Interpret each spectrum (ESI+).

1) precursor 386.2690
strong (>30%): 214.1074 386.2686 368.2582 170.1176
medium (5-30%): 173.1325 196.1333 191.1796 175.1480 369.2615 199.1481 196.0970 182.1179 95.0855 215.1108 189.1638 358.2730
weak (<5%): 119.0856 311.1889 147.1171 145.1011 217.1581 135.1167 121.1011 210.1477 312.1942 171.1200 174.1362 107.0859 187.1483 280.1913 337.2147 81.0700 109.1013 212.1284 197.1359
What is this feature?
C24H36NO3+; most likely C24H35NO3 as [M+H]+. No structure assigned. Eluted at 602 s.
Fragment ions: 95.0855 = C7H11+; 119.0856 = C9H11+; 170.1176 = C9H16NO2+; 173.1325 = C13H17+; 175.1480 = C13H19+; 182.1179 = C10H16NO2+; 189.1638 = C14H21+; 191.1796 = C14H23+; 196.0970 = C10H14NO3+; 196.1333 = C11H18NO2+; 199.1481 = C15H19+; 358.2730 = C23H36NO2+ (loss of CO); 368.2582 = C24H34NO2+ (loss of H2O); 386.2686 = C24H36NO3+ (precursor)

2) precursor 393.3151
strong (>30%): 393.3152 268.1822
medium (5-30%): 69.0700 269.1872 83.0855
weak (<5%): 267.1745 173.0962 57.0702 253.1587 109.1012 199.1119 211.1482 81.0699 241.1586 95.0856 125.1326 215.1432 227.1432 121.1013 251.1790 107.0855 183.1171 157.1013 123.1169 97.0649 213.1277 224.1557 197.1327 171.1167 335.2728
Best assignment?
[M+H]+ of C28H40O; best candidate, uncertain: Ergosta-4,6,8(14),22-tetraen-3-one, CC(C)C(C)C=CC(C)C1CCC2=C3C=CC4=CC(=O)CCC4(C)C3CCC21C. Eluted at 599 s.
Chance of each structure for C28H40O [M+H]+: Ergosta-4,6,8(14),22-tetraen-3-one, CC(C)C(C)C=CC(C)C1CCC2=C3C=CC4=CC(=O)CCC4(C)C3CCC21C, p=0.68; not listed, p=0.32
Fragment ions: 57.0702 = C4H9+; 69.0700 = C5H9+; 81.0699 = C6H9+; 83.0855 = C6H11+; 95.0856 = C7H11+; 109.1012 = C8H13+; 173.0962 = C12H13O+; 199.1119 = C14H15O+; 211.1482 = C16H19+; 241.1586 = C17H21O+; 253.1587 = C18H21O+; 267.1745 = C19H23O+; 268.1822 = C19H24O+•; 393.3152 = C28H41O+ (precursor)

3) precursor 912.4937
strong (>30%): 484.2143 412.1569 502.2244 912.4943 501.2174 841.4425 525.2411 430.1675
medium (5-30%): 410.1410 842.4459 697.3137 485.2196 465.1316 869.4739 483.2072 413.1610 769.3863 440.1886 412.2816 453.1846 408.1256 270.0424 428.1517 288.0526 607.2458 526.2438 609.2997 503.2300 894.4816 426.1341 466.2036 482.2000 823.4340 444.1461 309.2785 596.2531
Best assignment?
Best ion formula, uncertain: C46H74NO17+. This ion alone may not settle the call. Eluted at 604 s.
Fragment ions: 309.2785 = C20H37O2+; 408.1256 = C16H24O12+•; 410.1410 = C16H26O12+•; 412.2816 = C23H40O6+•; 426.1341 = C26H20NO5+; 453.1846 = C33H25O2+; 483.2072 = C20H35O13+; 501.2174 = C20H37O14+; 525.2411 = C22H39NO13+•; 697.3137 = C30H51NO17+•; 769.3863 = C38H59NO15+•; 912.4943 = C46H74NO17+ (precursor)

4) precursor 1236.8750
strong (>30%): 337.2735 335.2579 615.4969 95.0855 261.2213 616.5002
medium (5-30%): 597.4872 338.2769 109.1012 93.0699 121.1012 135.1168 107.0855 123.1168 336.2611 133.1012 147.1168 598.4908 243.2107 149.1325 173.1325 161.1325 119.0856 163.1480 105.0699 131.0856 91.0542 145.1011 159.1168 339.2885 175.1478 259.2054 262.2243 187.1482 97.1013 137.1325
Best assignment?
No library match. No confident formula. Small ions: 173.1325 C13H17+, 163.1480 C12H19+, 161.1325 C12H17+, 159.1168 C12H15+, 149.1325 C11H17+, 147.1168 C11H15+, 145.1011 C11H13+, 137.1325 C10H17+, 135.1168 C10H15+, 133.1012 C10H13+, 131.0856 C10H11+, 123.1168 C9H15+, 121.1012 C9H13+, 119.0856 C9H11+, 109.1012 C8H13+, 107.0855 C8H11+, 105.0699 C8H9+, 97.1013 C7H13+, 95.0855 C7H11+, 93.0699 C7H9+, 91.0542 C7H7+. Eluted at 588 s.

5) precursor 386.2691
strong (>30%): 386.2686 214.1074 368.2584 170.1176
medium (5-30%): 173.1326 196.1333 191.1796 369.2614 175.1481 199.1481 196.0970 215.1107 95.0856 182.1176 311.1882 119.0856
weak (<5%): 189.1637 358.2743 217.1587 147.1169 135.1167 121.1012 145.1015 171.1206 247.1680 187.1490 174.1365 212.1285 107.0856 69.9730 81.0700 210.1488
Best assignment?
C24H36NO3+; most likely C24H35NO3 as [M+H]+. No structure assigned. Eluted at 591 s.
Fragment ions: 95.0856 = C7H11+; 119.0856 = C9H11+; 147.1169 = C11H15+; 170.1176 = C9H16NO2+; 173.1326 = C13H17+; 175.1481 = C13H19+; 182.1176 = C10H16NO2+; 189.1637 = C14H21+; 191.1796 = C14H23+; 196.0970 = C10H14NO3+; 196.1333 = C11H18NO2+; 199.1481 = C15H19+; 217.1587 = C15H21O+; 358.2743 = C23H36NO2+ (loss of CO); 368.2584 = C24H34NO2+ (loss of H2O); 386.2686 = C24H36NO3+ (precursor)

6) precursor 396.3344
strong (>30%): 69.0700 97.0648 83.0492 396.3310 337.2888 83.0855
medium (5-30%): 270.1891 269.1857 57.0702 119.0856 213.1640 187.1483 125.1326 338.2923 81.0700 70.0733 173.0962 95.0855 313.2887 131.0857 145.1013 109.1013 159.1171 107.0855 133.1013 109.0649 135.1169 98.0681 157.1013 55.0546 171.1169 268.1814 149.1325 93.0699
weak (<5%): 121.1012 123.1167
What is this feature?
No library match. No confident formula. Small ions: 171.1169 C13H15+, 159.1171 C12H15+, 157.1013 C12H13+, 149.1325 C11H17+, 145.1013 C11H13+, 135.1169 C10H15+, 133.1013 C10H13+, 131.0857 C10H11+, 125.1326 C9H17+, 119.0856 C9H11+, 109.1013 C8H13+, 109.0649 C7H9O+, 107.0855 C8H11+, 97.0648 C6H9O+, 95.0855 C7H11+, 93.0699 C7H9+, 83.0855 C6H11+, 83.0492 C5H7O+, 81.0700 C6H9+, 69.0700 C5H9+, 57.0702 C4H9+, 55.0546 C4H7+. Eluted at 599 s.

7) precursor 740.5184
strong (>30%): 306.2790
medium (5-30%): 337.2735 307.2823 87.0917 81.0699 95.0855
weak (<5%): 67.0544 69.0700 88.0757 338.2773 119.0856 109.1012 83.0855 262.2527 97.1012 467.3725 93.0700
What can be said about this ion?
Tentatively the lipid PE 34:1 (C39H76NO8P, [M+Na]+). This ion alone may not settle the call. Eluted at 592 s.
Fragment ions: 67.0544 = C5H7+; 81.0699 = C6H9+; 95.0855 = C7H11+; 306.2790 = C20H36NO+; 337.2735 = C21H37O3+

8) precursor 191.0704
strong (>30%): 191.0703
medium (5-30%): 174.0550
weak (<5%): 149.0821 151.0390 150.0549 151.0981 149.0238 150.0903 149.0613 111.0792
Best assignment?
The ion is C11H11O3+. A better scan would help confirm this. Eluted at 593 s.

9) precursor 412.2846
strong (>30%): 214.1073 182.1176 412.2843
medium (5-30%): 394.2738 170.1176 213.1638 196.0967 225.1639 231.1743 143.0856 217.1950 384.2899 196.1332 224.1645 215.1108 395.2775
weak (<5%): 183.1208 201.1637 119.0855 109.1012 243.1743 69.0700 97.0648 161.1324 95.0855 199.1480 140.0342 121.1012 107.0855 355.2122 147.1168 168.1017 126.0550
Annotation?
The ion is C26H38NO3+. Class: Prenol lipids. Eluted at 595 s.
Fragment ions: 109.1012 = C8H13+; 119.0855 = C9H11+; 143.0856 = C11H11+; 170.1176 = C9H16NO2+; 182.1176 = C10H16NO2+; 196.0967 = C10H14NO3+; 196.1332 = C11H18NO2+; 201.1637 = C15H21+; 213.1638 = C16H21+; 217.1950 = C16H25+; 224.1645 = C13H22NO2+; 225.1639 = C17H21+; 231.1743 = C16H23O+; 384.2899 = C25H38NO2+ (loss of CO); 394.2738 = C26H36NO2+ (loss of H2O); 412.2843 = C26H38NO3+ (precursor)

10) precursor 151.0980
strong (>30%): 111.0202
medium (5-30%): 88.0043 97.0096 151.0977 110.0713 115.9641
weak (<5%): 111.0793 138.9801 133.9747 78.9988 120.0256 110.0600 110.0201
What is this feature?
Best ion formula, uncertain: C7H11N4+. Much of the strong signal is not assigned to this ion. Eluted at 600 s.

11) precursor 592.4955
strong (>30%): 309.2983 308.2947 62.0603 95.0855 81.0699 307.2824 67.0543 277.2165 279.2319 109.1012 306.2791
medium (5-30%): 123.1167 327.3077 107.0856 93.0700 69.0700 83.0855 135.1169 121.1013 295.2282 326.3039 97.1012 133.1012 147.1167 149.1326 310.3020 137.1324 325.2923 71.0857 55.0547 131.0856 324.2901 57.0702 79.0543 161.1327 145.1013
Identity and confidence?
Best ion formula, uncertain: C36H66NO5+. A better scan would help confirm this. Eluted at 592 s.
Fragment ions: 55.0547 = C4H7+; 57.0702 = C4H9+; 67.0543 = C5H7+; 69.0700 = C5H9+; 71.0857 = C5H11+; 79.0543 = C6H7+; 81.0699 = C6H9+; 83.0855 = C6H11+; 93.0700 = C7H9+; 95.0855 = C7H11+; 97.1012 = C7H13+; 107.0856 = C8H11+; 109.1012 = C8H13+; 121.1013 = C9H13+; 123.1167 = C9H15+; 131.0856 = C10H11+; 133.1012 = C10H13+; 135.1169 = C10H15+; 137.1324 = C10H17+; 145.1013 = C11H13+; 147.1167 = C11H15+; 149.1326 = C11H17+; 161.1327 = C12H17+; 277.2165 = C18H29O2+; 279.2319 = C18H31O2+; 306.2791 = C20H36NO+; 308.2947 = C20H38NO+; 324.2901 = C20H38NO2+

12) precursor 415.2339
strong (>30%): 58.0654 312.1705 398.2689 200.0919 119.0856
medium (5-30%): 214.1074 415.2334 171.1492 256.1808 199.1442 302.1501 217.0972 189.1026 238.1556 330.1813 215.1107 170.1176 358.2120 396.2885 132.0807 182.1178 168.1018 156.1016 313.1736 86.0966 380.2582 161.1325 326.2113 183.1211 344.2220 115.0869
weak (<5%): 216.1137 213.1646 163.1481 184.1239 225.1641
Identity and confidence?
[M+H]+ of C22H30N4O4; probably Tentoxin, CC(C)CC1NC(=O)C(C)N(C)C(=O)CNC(=O)C(=Cc2ccccc2)N(C)C1=O or a near isomer. Eluted at 604 s.
Chance of each structure for C22H30N4O4 [M+H]+: Tentoxin, CC(C)CC1NC(=O)C(C)N(C)C(=O)CNC(=O)C(=Cc2ccccc2)N(C)C1=O, p=0.71; CC(C)CC1NC(=O)C(=Cc2ccccc2)N(C)C(=O)CNC(=O)C(C)N(C)C1=O, p=0.03; not listed, p=0.26
Fragment ions: 58.0654 = C3H8N+; 86.0966 = C5H12N+; 115.0869 = C5H11N2O+; 119.0856 = C9H11+; 132.0807 = C9H10N+; 156.1016 = C8H14NO2+; 161.1325 = C12H17+; 163.1481 = C12H19+; 168.1018 = C9H14NO2+; 170.1176 = C9H16NO2+; 171.1492 = C9H19N2O+; 182.1178 = C10H16NO2+; 189.1026 = C11H13N2O+; 199.1442 = C10H19N2O2+; 200.0919 = C9H14NO4+; 213.1646 = C16H21+; 214.1074 = C10H16NO4+; 217.0972 = C12H13N2O2+; 238.1556 = C12H20N3O2+; 256.1808 = C16H22N3+; 302.1501 = C16H20N3O3+; 312.1705 = C18H22N3O2+; 326.2113 = C21H28NO2+ (loss of CH3N3O2); 330.1813 = C18H24N3O3+ (loss of C4H7NO); 344.2220 = C21H30NO3+ (loss of CHN3O); 358.2120 = C20H28N3O3+ (loss of C2H3NO); 415.2334 = C22H31N4O4+ (precursor)

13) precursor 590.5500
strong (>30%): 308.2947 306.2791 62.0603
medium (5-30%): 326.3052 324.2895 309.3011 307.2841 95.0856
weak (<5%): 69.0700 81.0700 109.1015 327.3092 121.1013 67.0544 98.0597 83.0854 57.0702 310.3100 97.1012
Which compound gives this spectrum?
C38H72NO3+; most likely C38H71NO3 as [M+H]+. No structure assigned. Eluted at 591 s.
Fragment ions: 62.0603 = C2H8NO+; 69.0700 = C5H9+; 95.0856 = C7H11+; 306.2791 = C20H36NO+; 308.2947 = C20H38NO+; 324.2895 = C20H38NO2+; 326.3052 = C20H40NO2+

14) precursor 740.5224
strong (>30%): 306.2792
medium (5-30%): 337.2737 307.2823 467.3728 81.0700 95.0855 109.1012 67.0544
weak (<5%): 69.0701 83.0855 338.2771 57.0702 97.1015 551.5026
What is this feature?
C41H75NO8P+; most likely C41H74NO8P as [M+H]+. No structure assigned. Eluted at 605 s.
Chance of each structure for C41H74NO8P [M+H]+: LNAPE 18:2/N-18:2, CCCCCC=CCC=CCCCCCCCC(=O)NCCOP(=O)(O)OCC(O)COC(=O)CCCCCCCC=CCC=CCCCCC, p=0.30; not listed, p=0.70
Fragment ions: 67.0544 = C5H7+; 69.0701 = C5H9+; 81.0700 = C6H9+; 95.0855 = C7H11+; 109.1012 = C8H13+; 306.2792 = C20H36NO+; 337.2737 = C21H37O3+; 467.3728 = C28H51O5+

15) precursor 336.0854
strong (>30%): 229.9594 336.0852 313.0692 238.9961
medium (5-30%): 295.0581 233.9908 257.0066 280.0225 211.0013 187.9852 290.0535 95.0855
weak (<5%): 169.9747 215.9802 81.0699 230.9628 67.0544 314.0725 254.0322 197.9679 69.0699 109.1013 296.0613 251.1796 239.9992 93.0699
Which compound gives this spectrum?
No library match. No confident formula. Losses from the precursor: C4H8 to 280.0225. Small ions: 95.0855 C7H11+. Eluted at 595 s.

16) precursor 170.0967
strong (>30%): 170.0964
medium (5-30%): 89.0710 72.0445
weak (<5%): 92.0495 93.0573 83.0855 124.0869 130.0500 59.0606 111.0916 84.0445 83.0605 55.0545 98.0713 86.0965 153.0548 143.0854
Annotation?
The ion is C12H12N+. Eluted at 603 s.

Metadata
Source: Alternaria
MS platform: Q Exactive
Time: 3 weeks
Extract: ethyl acetate
Method: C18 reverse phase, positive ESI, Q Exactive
Material: fungal culture extract
Title: Chemical and Genetic Fungal Diversity
MassIVE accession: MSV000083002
